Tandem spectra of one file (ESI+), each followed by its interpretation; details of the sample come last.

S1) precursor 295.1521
- (90.977 85%)
- (123.042 35%) "C5H8NaO2+"
- (123.081 9%) "C8H11O+"
- (137.058 8%) "C6H10NaO2+"
- (158.964 39%)
- (179.068 31%) "C8H12NaO3+"
- (181.083 9%) "C8H14NaO3+"
- (195.099 33%) "C9H16NaO3+"
- (237.110 85%) "C11H18NaO4+"
- (295.152 100%) "C14H24NaO5+ (precursor)"
Interpretation: Best ion formula, uncertain: C14H24NaO5+. Observed at 8.7 min.

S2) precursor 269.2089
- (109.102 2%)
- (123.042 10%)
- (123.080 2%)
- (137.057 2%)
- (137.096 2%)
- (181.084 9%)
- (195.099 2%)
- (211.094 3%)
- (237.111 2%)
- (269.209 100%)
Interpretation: The ion is C14H30NaO3+. Another ion of the same compound would help confirm this. Observed at 8.8 min.

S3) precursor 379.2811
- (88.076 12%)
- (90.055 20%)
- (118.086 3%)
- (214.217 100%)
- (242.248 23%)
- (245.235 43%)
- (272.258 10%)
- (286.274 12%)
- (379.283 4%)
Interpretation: Tentative formulas, best first: C18H39N2O6+ (98% of fragment height). Under C18H39N2O6+: assigned ions: 286.274 C17H36NO2+, 272.258 C16H34NO2+, 242.248 C15H32NO+, 214.217 C13H28NO+, 90.055 C3H8NO2+, 88.076 C4H10NO+. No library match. Observed at 8.8 min.

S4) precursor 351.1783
- (123.042 16%) "C5H8NaO2+"
- (179.068 9%) "C8H12NaO3+"
- (193.084 7%) "C9H14NaO3+"
- (233.114 9%) "C12H18NaO3+"
- (235.095 15%) "C11H16NaO4+"
- (237.110 14%) "C11H18NaO4+"
- (251.125 7%) "C12H20NaO4+"
- (291.156 8%) "C15H24NaO4+"
- (293.136 66%) "C14H22NaO5+"
- (351.178 100%) "C17H28NaO6+ (precursor)"
Interpretation: Ion C17H28NaO6+, likely [M+Na]+ of C17H28O6; structure open. Observed at 8.8 min.

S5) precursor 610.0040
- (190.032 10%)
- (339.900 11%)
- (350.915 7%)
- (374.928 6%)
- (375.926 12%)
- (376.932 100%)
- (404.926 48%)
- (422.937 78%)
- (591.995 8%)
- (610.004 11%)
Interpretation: Reads as inorganic or metal-containing ion. Observed at 8.8 min.

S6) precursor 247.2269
- (85.101 100%) "C6H13+"
- (89.060 39%)
- (99.117 4%) "C7H15+"
- (107.070 36%) "C4H11O3+"
- (123.080 3%)
- (124.087 52%)
Interpretation: [M+H]+ of C14H30O3; a weak lead is 2-(2-decoxyethoxy)ethanol, CCCCCCCCCCOCCOCCO or something close to it. Class: Organooxygen compounds. Observed at 8.9 min.
Structure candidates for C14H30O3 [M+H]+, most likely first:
  2-(2-decoxyethoxy)ethanol, CCCCCCCCCCOCCOCCO: 0.60
  2-[2-(8-methylnonoxy)ethoxy]ethanol, CC(C)CCCCCCCOCCOCCO: 0.05
  something else: 0.35

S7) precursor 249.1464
- (75.041 2%)
- (91.866 2%)
- (107.086 2%) "C8H11+"
- (109.101 3%) "C8H13+"
- (126.896 2%)
- (137.096 4%) "C9H13O+"
- (140.025 3%)
- (191.068 9%) "C9H12NaO3+"
- (249.146 100%) "C13H22NaO3+ (precursor)"
Interpretation: Best ion formula, uncertain: C13H22NaO3+. Observed at 8.9 min.
Structure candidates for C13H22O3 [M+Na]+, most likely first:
  CC(=O)CCC1C2(C)COC1(C)CC(O)C2: 0.11
  something else: 0.89

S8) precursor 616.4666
- (83.086 8%) "C6H11+"
- (85.101 45%) "C6H13+"
- (87.044 8%) "C4H7O2+"
- (89.060 100%) "C4H9O2+"
- (117.091 10%) "C6H13O2+"
- (133.086 61%) "C6H13O3+"
- (177.112 17%) "C8H17O4+"
- (229.217 6%) "C14H29O2+"
- (273.243 7%) "C16H33O3+"
- (599.421 7%)
Interpretation: [M+NH4]+ of C30H62O11; a weak lead is CCCCCCCCCCOCCOCCOCCOCCOCCOCCOCCOCCOCCOCCO or something close to it. Class: Organooxygen compounds. Observed at 8.9 min.
Structure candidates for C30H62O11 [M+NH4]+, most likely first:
  CCCCCCCCCCOCCOCCOCCOCCOCCOCCOCCOCCOCCOCCO: 0.60
  something else: 0.40

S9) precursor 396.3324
- (83.086 10%) "C6H11+"
- (85.101 45%) "C6H13+"
- (89.060 100%) "C4H9O2+"
- (99.117 5%) "C7H15+"
- (133.086 73%) "C6H13O3+"
- (141.164 5%) "C10H21+"
- (151.097 5%) "C6H15O4+"
- (177.112 15%) "C8H17O4+"
- (239.149 35%) "C10H23O6+"
- (379.306 51%) "C20H43O6+"
Interpretation: [M+NH4]+ of C20H42O6; a weak lead is 2-[2-[2-[2-(2-decoxyethoxy)ethoxy]ethoxy]ethoxy]ethanol, CCCCCCCCCCOCCOCCOCCOCCOCCO or something close to it. Class: Organooxygen compounds. Observed at 8.9 min.
Structure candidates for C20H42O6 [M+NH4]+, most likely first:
  2-[2-[2-[2-(2-decoxyethoxy)ethoxy]ethoxy]ethoxy]ethanol, CCCCCCCCCCOCCOCCOCCOCCOCCO: 0.51
  CCCCC(C)CCCCOCCOCCOCCOCCOCCO: 0.06
  CCCCCCC(C)CCOCCOCCOCCOCCOCCO: 0.05
  CC(C)CCCCCCCOCCOCCOCCOCCOCCO: 0.04
  CCCCCC(C)CCCOCCOCCOCCOCCOCCO: 0.04
  something else: 0.30

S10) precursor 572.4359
- (83.086 7%) "C6H11+"
- (85.101 44%) "C6H13+"
- (87.044 7%) "C4H7O2+"
- (89.060 100%) "C4H9O2+"
- (117.091 10%) "C6H13O2+"
- (133.086 62%) "C6H13O3+"
- (177.112 24%) "C8H17O4+"
- (273.242 7%) "C16H33O3+"
- (415.252 6%) "C18H39O10+"
- (555.409 10%) "C28H59O10+"
Interpretation: [M+NH4]+ of C28H58O10; a weak lead is CCCCCCCCCCOCCOCCOCCOCCOCCOCCOCCOCCOCCO or something close to it. Class: Organooxygen compounds. Observed at 9.0 min.
Structure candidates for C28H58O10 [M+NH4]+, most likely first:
  CCCCCCCCCCOCCOCCOCCOCCOCCOCCOCCOCCOCCO: 0.51
  CC(C)CCCCCCCOCCOCCOCCOCCOCCOCCOCCOCCOCCO: 0.04
  something else: 0.45

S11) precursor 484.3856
- (83.086 10%) "C6H11+"
- (85.101 43%) "C6H13+"
- (89.060 100%) "C4H9O2+"
- (117.091 6%) "C6H13O2+"
- (133.086 67%) "C6H13O3+"
- (177.112 21%) "C8H17O4+"
- (229.216 7%) "C14H29O2+"
- (273.242 8%)
- (327.202 11%) "C14H31O8+"
- (467.359 22%) "C24H51O8+"
Interpretation: [M+NH4]+ of C24H50O8; a weak lead is CCCCCCCCCCOCCOCCOCCOCCOCCOCCOCCO or something close to it. Class: Organooxygen compounds. Observed at 9.0 min.
Structure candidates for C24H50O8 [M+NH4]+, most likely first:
  CCCCCCCCCCOCCOCCOCCOCCOCCOCCOCCO: 0.66
  something else: 0.34

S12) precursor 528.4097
- (83.086 10%) "C6H11+"
- (85.101 34%) "C6H13+"
- (89.060 100%) "C4H9O2+"
- (117.091 7%) "C6H13O2+"
- (133.086 62%) "C6H13O3+"
- (141.164 6%) "C10H21+"
- (177.112 21%) "C8H17O4+"
- (229.216 6%) "C14H29O2+"
- (371.228 7%) "C16H35O9+"
- (511.387 18%) "C26H55O9+"
Interpretation: [M+NH4]+ of C26H54O9; a weak lead is CCCCCCCCCCOCCOCCOCCOCCOCCOCCOCCOCCO or something close to it. Class: Organooxygen compounds. Observed at 9.0 min.
Structure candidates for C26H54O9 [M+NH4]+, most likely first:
  CCCCCCCCCCOCCOCCOCCOCCOCCOCCOCCOCCO: 0.69
  something else: 0.31

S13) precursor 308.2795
- (83.086 4%)
- (85.101 47%) "C6H13+"
- (89.060 98%)
- (99.117 3%)
- (107.070 6%) "C4H11O3+"
- (133.086 33%)
- (151.097 100%) "C6H15O4+"
- (291.253 38%) "C16H35O4+"
Interpretation: [M+NH4]+ of C16H34O4; a weak lead is 2-[2-(2-decoxyethoxy)ethoxy]ethanol, CCCCCCCCCCOCCOCCOCCO or something close to it. Class: Organooxygen compounds. Observed at 9.0 min.
Structure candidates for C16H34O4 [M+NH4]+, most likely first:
  2-[2-(2-decoxyethoxy)ethoxy]ethanol, CCCCCCCCCCOCCOCCOCCO: 0.56
  2-[2-[2-(8-methylnonoxy)ethoxy]ethoxy]ethanol, CC(C)CCCCCCCOCCOCCOCCO: 0.11
  something else: 0.33

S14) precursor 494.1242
- (100.022 15%) "C4H6NS+"
- (128.016 11%) "C5H6NOS+"
- (142.032 18%) "C6H8NOS+"
- (160.025 28%) "C6H10NS2+"
- (188.020 51%) "C7H10NOS2+"
- (190.032 30%) "C10H8NOS+"
- (219.059 9%) "C11H11N2OS+"
- (224.020 17%) "C10H10NOS2+"
- (307.057 100%) "C14H15N2O2S2+"
- (494.124 56%) "C22H28N3O4S3+ (precursor)"
Interpretation: Ion C22H28N3O4S3+, likely [M+H]+ of C22H27N3O4S3; structure open. Observed at 9.0 min.
Structure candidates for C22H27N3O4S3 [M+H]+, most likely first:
  CC1(C(=O)O)CSC(C(C)(C)C(O)C2CSC(C3CSC(c4ccccc4C=O)=N3)N2)=N1 (in silico): 0.07
  CN1C(C(=O)C(C)(C)C2=NC(C)(C(=O)O)CS2)CSC1C1CSC(c2ccccc2O)=N1 (in silico): 0.03
  something else: 0.90

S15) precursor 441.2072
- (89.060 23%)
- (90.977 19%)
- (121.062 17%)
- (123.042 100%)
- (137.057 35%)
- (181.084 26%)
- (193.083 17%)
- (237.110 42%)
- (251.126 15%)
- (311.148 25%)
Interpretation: Probably not a sample metabolite as such: magnesium adduct ion, MgC17H34N2O8Na+. Observed at 9.0 min.

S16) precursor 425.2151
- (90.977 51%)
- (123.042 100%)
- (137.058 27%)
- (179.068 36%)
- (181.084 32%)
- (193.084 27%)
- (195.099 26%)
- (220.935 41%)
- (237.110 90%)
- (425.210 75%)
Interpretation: Formula: undetermined. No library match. Observed at 9.1 min.

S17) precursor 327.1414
- (121.063 30%) "C6H10NaO+"
- (123.042 100%) "C5H8NaO2+"
- (125.021 23%) "C4H6NaO3+"
- (137.057 86%) "C6H10NaO2+"
- (155.107 21%) "C9H15O2+"
- (178.032 25%)
- (181.083 22%) "C8H14NaO3+"
- (197.079 75%) "C8H14NaO4+"
- (253.104 26%) "C11H18NaO5+"
- (327.141 68%) "C14H24NaO7+ (precursor)"
Interpretation: Best ion formula, uncertain: C14H24NaO7+. Observed at 9.1 min.

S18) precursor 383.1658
- (121.062 47%) "C6H10NaO+"
- (123.042 100%) "C5H8NaO2+"
- (137.057 72%) "C6H10NaO2+"
- (179.068 26%) "C8H12NaO3+"
- (193.084 17%) "C9H14NaO3+"
- (195.099 18%) "C9H16NaO3+"
- (237.110 24%) "C11H18NaO4+"
- (253.105 25%) "C11H18NaO5+"
- (295.152 18%) "C14H24NaO5+"
- (383.165 20%) "C17H28NaO8+ (precursor)"
Interpretation: Ion C17H28NaO8+, likely [M+Na]+ of C17H28O8; structure open. Observed at 9.1 min.

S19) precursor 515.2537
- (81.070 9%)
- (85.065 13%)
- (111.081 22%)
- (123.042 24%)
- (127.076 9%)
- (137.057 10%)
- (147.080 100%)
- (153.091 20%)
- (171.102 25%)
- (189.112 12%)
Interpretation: Small ions: 171.102 C9H15O3+, 127.076 C7H11O2+, 111.081 C7H11O+, 85.065 C5H9O+, 81.070 C6H9+. Formula: undetermined. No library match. Observed at 9.2 min.

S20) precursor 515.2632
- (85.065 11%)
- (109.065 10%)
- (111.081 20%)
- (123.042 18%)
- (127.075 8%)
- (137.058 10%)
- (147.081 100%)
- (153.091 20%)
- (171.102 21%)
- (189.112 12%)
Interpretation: Small ions: 171.102 C9H15O3+, 127.075 C7H11O2+, 111.081 C7H11O+, 109.065 C7H9O+, 85.065 C5H9O+. Tentative formulas, best first: C27H40NaO8+ (100% of fragment height). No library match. Observed at 9.2 min.

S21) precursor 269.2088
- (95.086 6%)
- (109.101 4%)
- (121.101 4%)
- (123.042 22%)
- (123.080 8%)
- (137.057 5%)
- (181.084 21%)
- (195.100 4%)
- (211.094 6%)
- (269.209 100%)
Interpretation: Formula: undetermined. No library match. Observed at 9.2 min.

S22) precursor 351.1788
- (123.042 20%) "C5H8NaO2+"
- (137.058 5%) "C6H10NaO2+"
- (179.068 9%) "C8H12NaO3+"
- (193.083 6%) "C9H14NaO3+"
- (233.115 8%) "C12H18NaO3+"
- (235.095 16%) "C11H16NaO4+"
- (237.110 11%) "C11H18NaO4+"
- (291.157 6%) "C15H24NaO4+"
- (293.136 65%) "C14H22NaO5+"
- (351.178 100%) "C17H28NaO6+ (precursor)"
Interpretation: Ion C17H28NaO6+, likely [M+Na]+ of C17H28O6; structure open. Observed at 9.3 min.

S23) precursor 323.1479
- (91.054 10%) "C7H7+"
- (123.042 10%) "C5H8NaO2+"
- (177.089 5%) "C9H14NaO2+"
- (193.084 6%) "C9H14NaO3+"
- (198.128 4%)
- (209.079 7%) "C9H14NaO4+"
- (235.131 17%) "C12H20NaO3+"
- (237.109 4%) "C11H18NaO4+"
- (265.105 29%) "C12H18NaO5+"
- (323.147 100%) "C15H24NaO6+ (precursor)"
Interpretation: Ion C15H24NaO6+, likely [M+Na]+ of C15H24O6; structure open. Observed at 9.3 min.

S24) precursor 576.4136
- (87.044 15%) "C4H7O2+"
- (89.060 100%) "C4H9O2+"
- (121.065 26%) "C8H9O+"
- (133.086 73%) "C6H13O3+"
- (147.081 20%) "C10H11O+"
- (165.091 24%) "C10H13O2+"
- (177.112 28%) "C8H17O4+"
- (233.190 30%) "C16H25O+"
- (277.216 47%) "C18H29O2+"
- (559.384 27%) "C30H55O9+"
Interpretation: [M+NH4]+ of C30H54O9; best candidate, uncertain: Anapoe-X-114, CC(C)(C)CC(C)(C)c1ccc(OCCOCCOCCOCCOCCOCCOCCOCCO)cc1. Observed at 9.3 min.
Structure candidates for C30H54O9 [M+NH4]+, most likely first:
  Anapoe-X-114, CC(C)(C)CC(C)(C)c1ccc(OCCOCCOCCOCCOCCOCCOCCOCCO)cc1: 0.51
  CCCCCCCCc1ccc(OCCOCCOCCOCCOCCOCCOCCOCCO)cc1: 0.11
  something else: 0.38

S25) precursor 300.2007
- (89.060 12%)
- (95.086 4%) "C7H11+"
- (101.006 16%) "C4H5OS+"
- (119.016 14%) "C4H7O2S+"
- (133.086 7%)
- (177.112 2%)
- (182.190 7%) "C12H24N+"
- (254.194 29%) "C15H28NS+"
- (283.176 6%)
- (300.199 100%) "C16H30NO2S+ (precursor)"
Interpretation: Best ion formula, uncertain: C16H30NO2S+. Observed at 9.4 min.

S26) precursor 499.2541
- (90.977 26%)
- (123.042 28%) "C5H8NaO2+"
- (137.057 11%) "C6H10NaO2+"
- (147.080 100%) "C10H11O+"
- (153.091 7%) "C9H13O2+"
- (158.964 22%)
- (181.084 8%) "C8H14NaO3+"
- (226.951 25%)
- (237.110 11%) "C11H18NaO4+"
- (499.254 12%) "C23H40NaO10+ (precursor)"
Interpretation: Best ion formula, uncertain: C23H40NaO10+. This scan alone may not settle the call. Observed at 9.4 min.

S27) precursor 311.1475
- (121.062 8%) "C6H10NaO+"
- (123.042 68%) "C5H8NaO2+"
- (123.081 10%) "C8H11O+"
- (137.057 21%) "C6H10NaO2+"
- (179.068 19%) "C8H12NaO3+"
- (181.084 30%) "C8H14NaO3+"
- (193.084 17%) "C9H14NaO3+"
- (237.110 61%) "C11H18NaO4+"
- (253.104 9%) "C11H18NaO5+"
- (311.147 100%) "C14H24NaO6+ (precursor)"
Interpretation: Ion C14H24NaO6+, likely [M+Na]+ of C14H24O6; structure open. Observed at 9.4 min.

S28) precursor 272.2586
- (95.085 24%) "C7H11+"
- (109.102 21%) "C8H13+"
- (111.044 39%)
- (167.107 32%)
- (209.117 19%)
- (237.185 33%)
- (254.249 47%) "C16H32NO+"
- (255.123 26%)
- (255.232 72%) "C16H31O2+"
- (272.259 100%) "C16H34NO2+ (precursor)"
Interpretation: [M+H]+ of C16H33NO2; a weak lead is Myristoyl Ethanolamide, CCCCCCCCCCCCCC(=O)NCCO or something close to it. Observed at 9.4 min.
Structure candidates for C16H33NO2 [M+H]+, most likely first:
  Myristoyl Ethanolamide, CCCCCCCCCCCCCC(=O)NCCO: 0.41
  something else: 0.59

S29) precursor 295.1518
- (90.977 100%)
- (123.042 25%) "C5H8NaO2+"
- (123.080 7%) "C8H11O+"
- (158.964 40%)
- (179.068 25%) "C8H12NaO3+"
- (181.084 7%) "C8H14NaO3+"
- (195.099 25%) "C9H16NaO3+"
- (226.951 7%)
- (237.110 68%) "C11H18NaO4+"
- (295.152 72%) "C14H24NaO5+ (precursor)"
Interpretation: Best ion formula, uncertain: C14H24NaO5+. Observed at 9.4 min.

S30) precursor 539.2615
- (111.080 2%) "C7H11O+"
- (123.042 2%) "C5H8NaO2+"
- (147.080 14%) "C10H11O+"
- (165.091 1%) "C10H13O2+"
- (171.101 1%) "C9H15O3+"
- (211.094 2%) "C9H16NaO4+"
- (357.168 1%) "C19H26NaO5+"
- (375.178 18%) "C19H28NaO6+"
- (521.249 1%) "C29H38NaO7+"
- (539.261 100%) "C29H40NaO8+ (precursor)"
Interpretation: Ion C29H40NaO8+, likely [M+Na]+ of C29H40O8; structure open. Observed at 9.4 min.

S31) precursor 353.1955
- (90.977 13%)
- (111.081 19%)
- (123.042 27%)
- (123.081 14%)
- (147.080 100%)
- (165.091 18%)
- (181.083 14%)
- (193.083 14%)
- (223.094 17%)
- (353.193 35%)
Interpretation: Small ions: 123.081 C8H11O+, 111.081 C7H11O+. Formula: undetermined. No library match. Observed at 9.4 min.

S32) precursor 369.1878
- (123.042 97%) "C5H8NaO2+"
- (123.080 30%) "C8H11O+"
- (137.057 30%) "C6H10NaO2+"
- (179.068 21%) "C8H12NaO3+"
- (181.083 39%) "C8H14NaO3+"
- (195.100 27%) "C9H16NaO3+"
- (209.078 28%) "C9H14NaO4+"
- (237.110 53%) "C11H18NaO4+"
- (295.151 28%) "C14H24NaO5+"
- (369.188 100%) "C17H30NaO7+ (precursor)"
Interpretation: Ion C17H30NaO7+, likely [M+Na]+ of C17H30O7; structure open. Observed at 9.4 min.

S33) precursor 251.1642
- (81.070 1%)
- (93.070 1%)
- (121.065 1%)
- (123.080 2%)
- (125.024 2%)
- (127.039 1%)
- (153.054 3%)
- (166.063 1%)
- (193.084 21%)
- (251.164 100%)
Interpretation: Ion C15H23O3+, likely [M+H]+ of C15H22O3; structure open. Observed at 9.5 min.

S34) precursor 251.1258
- (121.101 3%)
- (123.080 4%) "C8H11O+"
- (193.084 91%) "C9H14NaO3+"
- (251.125 100%) "C12H20NaO4+ (precursor)"
Interpretation: Ion C12H20NaO4+, likely [M+Na]+ of C12H20O4; structure open. Observed at 9.5 min.

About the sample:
Sample origin: Escherichia coli
Mass spectrometer: Q Exactive
Preparation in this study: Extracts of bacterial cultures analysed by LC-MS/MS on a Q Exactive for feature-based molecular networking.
Strain: Nissle
Dataset: LC-MS viewer Example Data E. coli Nissel
Keywords: LC-MS viewer, Feature-based Molecular Networking, Metabolomics, Test Data, KO Mutant, E. coli Nissel
